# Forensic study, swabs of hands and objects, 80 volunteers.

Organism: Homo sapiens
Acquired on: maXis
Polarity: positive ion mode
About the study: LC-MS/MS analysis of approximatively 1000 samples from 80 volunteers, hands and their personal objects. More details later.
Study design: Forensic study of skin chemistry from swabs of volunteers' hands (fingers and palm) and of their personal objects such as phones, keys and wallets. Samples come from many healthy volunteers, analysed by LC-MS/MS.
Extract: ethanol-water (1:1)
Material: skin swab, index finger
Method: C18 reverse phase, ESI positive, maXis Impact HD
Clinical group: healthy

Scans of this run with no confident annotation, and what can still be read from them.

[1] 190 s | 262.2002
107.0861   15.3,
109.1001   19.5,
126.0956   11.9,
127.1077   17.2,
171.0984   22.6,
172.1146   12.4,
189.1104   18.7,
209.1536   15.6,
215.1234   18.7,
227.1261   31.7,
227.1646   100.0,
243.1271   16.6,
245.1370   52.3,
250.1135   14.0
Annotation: Precursor loses H2O + NH3 to 227.1646. Main product ions: 227.1646 C13H23O3+, 189.1104 C9H17O4+, 109.1001 C8H13+. Tentative composition C13H28NO4+. Much of the strong signal is not assigned to this ion.

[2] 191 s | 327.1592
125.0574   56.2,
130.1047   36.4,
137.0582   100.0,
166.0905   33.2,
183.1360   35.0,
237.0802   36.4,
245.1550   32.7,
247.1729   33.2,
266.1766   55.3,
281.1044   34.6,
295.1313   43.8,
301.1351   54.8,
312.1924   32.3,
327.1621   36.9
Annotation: Tentative composition C20H23O4+. A better scan would help confirm this. Much of the strong signal is not assigned to this ion.

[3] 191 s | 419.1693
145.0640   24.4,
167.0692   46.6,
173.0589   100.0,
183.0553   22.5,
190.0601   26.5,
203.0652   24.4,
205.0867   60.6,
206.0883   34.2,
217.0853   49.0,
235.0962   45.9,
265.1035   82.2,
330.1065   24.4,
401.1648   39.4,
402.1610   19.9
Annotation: Peaks explained: 205.0867 C12H13O3+, 173.0589 C11H9O2+. Tentatively syringaresinol, COc1cc(C2OCC3C(c4cc(OC)c(O)c(OC)c4)OCC23)cc(OC)c1O (C22H26O8, [M+H]+).

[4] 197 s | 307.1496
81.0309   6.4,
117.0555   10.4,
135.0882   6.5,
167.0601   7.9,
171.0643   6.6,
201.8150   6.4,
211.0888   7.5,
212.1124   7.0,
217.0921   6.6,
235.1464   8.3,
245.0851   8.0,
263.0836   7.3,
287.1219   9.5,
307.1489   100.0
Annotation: Tentative composition C15H24NaO5+. Another ion of the same compound would help confirm this.

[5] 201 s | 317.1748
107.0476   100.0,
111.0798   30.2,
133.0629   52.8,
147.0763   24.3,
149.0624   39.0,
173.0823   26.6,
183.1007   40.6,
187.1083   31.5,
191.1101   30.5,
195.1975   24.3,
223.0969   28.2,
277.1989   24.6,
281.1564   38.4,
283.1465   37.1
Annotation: Tentative composition C19H25O4+. A better scan would help confirm this. Much of the strong signal is not assigned to this ion.

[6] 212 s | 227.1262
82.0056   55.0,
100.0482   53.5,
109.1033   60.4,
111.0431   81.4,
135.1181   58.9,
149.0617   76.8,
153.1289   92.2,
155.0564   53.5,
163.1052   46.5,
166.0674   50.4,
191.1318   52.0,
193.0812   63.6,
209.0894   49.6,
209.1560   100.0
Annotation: Tentative composition C12H19O4+. A better scan would help confirm this. Much of the strong signal is not assigned to this ion.

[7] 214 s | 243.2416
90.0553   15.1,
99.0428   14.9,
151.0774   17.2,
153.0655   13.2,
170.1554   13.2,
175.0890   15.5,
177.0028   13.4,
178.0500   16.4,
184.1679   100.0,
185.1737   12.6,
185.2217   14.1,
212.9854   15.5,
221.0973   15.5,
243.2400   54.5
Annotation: Precursor loses C3H9N to 184.1679. No formula scored well. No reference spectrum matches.

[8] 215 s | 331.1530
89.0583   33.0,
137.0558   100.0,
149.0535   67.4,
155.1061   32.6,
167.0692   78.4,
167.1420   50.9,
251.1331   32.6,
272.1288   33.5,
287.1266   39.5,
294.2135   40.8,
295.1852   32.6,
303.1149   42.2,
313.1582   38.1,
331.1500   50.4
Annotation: By mass alone: 89.0583 C4H9O2+. Possible markers: 89.0583 (polyethylene glycol unit). No formula scored well. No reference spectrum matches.

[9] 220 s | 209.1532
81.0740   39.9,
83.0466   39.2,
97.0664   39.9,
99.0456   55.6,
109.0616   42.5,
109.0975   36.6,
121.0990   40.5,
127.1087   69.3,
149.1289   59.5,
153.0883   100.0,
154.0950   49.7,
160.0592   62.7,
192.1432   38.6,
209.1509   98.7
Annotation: No formula scored well. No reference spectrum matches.

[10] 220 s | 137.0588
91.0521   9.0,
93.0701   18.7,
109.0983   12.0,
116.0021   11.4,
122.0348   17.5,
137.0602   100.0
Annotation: Precursor loses CO2 to 93.0701. C8H9O2+; most likely C8H8O2 as [M+H]+. No structure assigned.
Possible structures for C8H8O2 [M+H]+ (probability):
- 4-Methylbenzoic acid, Cc1ccc(C(=O)O)cc1 (0.13)
- o-Toluic acid, Cc1ccccc1C(=O)O (0.06)
- none of these (0.81)

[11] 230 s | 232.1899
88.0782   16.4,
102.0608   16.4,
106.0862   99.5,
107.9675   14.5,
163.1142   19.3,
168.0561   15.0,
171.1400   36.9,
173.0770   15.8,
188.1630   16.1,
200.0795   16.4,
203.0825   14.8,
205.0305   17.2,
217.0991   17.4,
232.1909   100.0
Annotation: Assigned ions: 188.1630 C10H22NO2+, 106.0862 C4H12NO2+. Tentative composition C12H26NO3+. Much of the strong signal is not assigned to this ion.

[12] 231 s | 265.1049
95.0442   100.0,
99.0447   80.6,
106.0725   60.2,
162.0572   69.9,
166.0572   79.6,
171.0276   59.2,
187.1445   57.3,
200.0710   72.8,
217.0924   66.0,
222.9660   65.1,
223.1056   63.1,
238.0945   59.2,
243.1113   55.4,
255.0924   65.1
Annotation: Tentative composition C14H17O5+. A better scan would help confirm this. Much of the strong signal is not assigned to this ion.

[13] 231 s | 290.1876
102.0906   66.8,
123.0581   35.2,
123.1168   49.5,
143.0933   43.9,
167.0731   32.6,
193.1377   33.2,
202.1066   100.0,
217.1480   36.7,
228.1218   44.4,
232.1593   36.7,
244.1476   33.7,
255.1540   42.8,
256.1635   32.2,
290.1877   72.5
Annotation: By mass alone: 123.1168 C9H15+. No formula scored well. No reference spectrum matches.

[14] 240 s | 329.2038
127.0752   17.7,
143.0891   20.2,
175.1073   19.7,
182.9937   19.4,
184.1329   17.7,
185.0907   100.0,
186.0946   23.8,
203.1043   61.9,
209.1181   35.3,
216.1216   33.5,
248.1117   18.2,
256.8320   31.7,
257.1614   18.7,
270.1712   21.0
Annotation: No formula scored well. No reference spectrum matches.

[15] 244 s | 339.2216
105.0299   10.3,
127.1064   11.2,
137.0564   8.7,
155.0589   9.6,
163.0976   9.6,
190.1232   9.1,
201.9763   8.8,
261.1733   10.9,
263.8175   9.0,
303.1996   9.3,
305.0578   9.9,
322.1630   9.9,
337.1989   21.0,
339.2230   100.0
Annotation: Precursor loses 2 H2O to 303.1996, C6H6 to 261.1733. No formula scored well. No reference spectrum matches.
